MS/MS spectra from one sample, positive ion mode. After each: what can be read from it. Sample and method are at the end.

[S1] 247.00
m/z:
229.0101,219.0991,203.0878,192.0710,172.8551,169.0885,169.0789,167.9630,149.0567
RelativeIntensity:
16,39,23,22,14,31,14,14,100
Likely inorganic or metal-containing ion. This scan alone may not settle the call. (p = 0.78). Observed at 5.1 min.

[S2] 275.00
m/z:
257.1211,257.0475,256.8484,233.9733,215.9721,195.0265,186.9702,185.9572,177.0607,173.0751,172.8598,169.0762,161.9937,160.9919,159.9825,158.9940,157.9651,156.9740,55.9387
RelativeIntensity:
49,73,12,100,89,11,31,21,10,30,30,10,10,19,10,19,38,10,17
Likely inorganic or metal-containing ion. This scan alone may not settle the call. (p = 0.78). Observed at 5.1 min.

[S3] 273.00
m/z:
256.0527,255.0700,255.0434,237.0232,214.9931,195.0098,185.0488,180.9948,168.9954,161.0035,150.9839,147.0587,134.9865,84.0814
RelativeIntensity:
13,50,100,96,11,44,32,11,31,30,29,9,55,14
Likely inorganic or metal-containing ion. This scan alone may not settle the call. (p = 0.78). Observed at 5.1 min.

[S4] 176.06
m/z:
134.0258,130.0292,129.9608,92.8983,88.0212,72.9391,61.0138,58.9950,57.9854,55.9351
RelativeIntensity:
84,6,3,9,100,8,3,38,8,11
Likely inorganic or metal-containing ion. This scan alone may not settle the call. (p = 0.78). Observed at 5.1 min.

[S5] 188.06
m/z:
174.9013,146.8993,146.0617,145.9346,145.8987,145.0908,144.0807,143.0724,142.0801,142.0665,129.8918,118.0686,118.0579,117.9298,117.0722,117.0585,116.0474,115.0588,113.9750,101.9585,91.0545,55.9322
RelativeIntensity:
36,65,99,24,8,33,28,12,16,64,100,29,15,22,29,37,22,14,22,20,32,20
Likely inorganic or metal-containing ion. This scan alone may not settle the call. (p = 0.78). Observed at 5.1 min.

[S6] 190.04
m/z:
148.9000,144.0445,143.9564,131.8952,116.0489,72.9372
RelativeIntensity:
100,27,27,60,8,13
Likely inorganic or metal-containing ion. (p = 0.80). Observed at 5.1 min.

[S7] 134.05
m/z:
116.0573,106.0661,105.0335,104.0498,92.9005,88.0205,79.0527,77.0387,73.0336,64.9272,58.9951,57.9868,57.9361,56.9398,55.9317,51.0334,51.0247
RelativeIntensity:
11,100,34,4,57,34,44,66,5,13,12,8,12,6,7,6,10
Likely inorganic or metal-containing ion. This scan alone may not settle the call. (p = 0.78). Observed at 5.1 min.

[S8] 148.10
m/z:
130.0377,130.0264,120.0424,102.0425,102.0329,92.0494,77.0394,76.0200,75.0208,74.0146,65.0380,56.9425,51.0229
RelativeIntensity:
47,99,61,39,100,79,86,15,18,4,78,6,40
Likely inorganic or metal-containing ion. This scan alone may not settle the call. (p = 0.78). Observed at 5.2 min.

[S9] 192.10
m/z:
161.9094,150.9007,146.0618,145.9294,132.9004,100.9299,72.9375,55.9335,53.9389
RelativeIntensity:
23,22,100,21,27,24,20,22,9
Likely inorganic or metal-containing ion. This scan alone may not settle the call. (p = 0.78). Observed at 5.2 min.

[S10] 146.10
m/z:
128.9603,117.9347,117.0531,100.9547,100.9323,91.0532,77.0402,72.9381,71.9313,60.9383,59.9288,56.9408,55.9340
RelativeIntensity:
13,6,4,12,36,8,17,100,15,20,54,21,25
Likely inorganic or metal-containing ion. (p = 0.80). Observed at 5.2 min.

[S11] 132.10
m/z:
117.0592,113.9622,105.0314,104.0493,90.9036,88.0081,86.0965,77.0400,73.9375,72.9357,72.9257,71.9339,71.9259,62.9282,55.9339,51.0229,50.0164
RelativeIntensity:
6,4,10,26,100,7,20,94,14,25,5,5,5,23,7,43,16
No formula scored well. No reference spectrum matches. Observed at 5.2 min.

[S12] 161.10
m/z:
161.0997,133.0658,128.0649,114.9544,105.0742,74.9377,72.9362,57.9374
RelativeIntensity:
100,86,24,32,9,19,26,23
Likely inorganic or metal-containing ion. This scan alone may not settle the call. (p = 0.78). Observed at 5.2 min.

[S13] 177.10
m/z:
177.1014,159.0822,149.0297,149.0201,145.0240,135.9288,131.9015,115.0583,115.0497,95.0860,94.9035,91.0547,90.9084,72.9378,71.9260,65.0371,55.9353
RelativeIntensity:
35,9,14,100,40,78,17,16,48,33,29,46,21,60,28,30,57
No formula scored well. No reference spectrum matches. Observed at 5.2 min.

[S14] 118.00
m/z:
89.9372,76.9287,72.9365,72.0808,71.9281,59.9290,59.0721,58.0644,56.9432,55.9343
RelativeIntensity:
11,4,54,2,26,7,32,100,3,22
Likely inorganic or metal-containing ion. (p = 0.80). Observed at 5.2 min.

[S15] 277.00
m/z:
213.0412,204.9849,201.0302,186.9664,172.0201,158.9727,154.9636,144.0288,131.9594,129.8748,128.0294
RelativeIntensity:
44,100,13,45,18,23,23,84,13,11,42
Likely inorganic or metal-containing ion. This scan alone may not settle the call. (p = 0.78). Observed at 5.2 min.

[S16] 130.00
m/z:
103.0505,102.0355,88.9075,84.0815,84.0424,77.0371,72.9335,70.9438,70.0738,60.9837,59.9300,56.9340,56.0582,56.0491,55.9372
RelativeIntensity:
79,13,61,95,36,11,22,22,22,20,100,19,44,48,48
Likely inorganic or metal-containing ion. This scan alone may not settle the call. (p = 0.78). Observed at 5.2 min.

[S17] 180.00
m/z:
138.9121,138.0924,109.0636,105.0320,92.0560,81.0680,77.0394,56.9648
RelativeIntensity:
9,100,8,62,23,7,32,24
Likely inorganic or metal-containing ion. This scan alone may not settle the call. (p = 0.78). Observed at 5.2 min.

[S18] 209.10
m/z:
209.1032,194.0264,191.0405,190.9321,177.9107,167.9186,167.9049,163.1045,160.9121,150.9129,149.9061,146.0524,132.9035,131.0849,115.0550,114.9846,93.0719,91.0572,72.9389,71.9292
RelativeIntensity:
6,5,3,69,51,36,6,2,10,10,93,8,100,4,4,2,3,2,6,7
Likely inorganic or metal-containing ion. (p = 0.80) The spectrum may be mixed. Observed at 5.2 min.

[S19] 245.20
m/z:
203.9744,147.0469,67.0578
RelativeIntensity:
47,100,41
Likely inorganic or metal-containing ion. This scan alone may not settle the call. (p = 0.78). Observed at 5.2 min.

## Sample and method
Organism or sample type: Mus musculus
MS platform: ABI Sciex 5600 TripleTOF
This injection: material: serum; treatment: none (chow diet); genotype: wild type; chromatography: Reversed phase; ACQUITY UPLC BEH C18 (100 x 2.1mm,1.7um)
Title: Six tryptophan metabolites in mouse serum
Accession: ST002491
